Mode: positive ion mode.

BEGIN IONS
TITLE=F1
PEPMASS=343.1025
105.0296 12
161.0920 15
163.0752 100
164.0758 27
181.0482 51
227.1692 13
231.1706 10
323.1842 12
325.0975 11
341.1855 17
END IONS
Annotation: Ion formula probably C15H19O9+. May be an in-source fragment. Eluted at 3.3 min.
Annotated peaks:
- 181.0482: C9H9O4+ loss of C6H10O5
- 163.0752: C10H11O2+ loss of C5H8O7

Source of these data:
Organism or sample type: Homo sapiens
Instrument: maXis
Clinical group: healthy
Material: skin
Project: DrugMetabolism
Keywords: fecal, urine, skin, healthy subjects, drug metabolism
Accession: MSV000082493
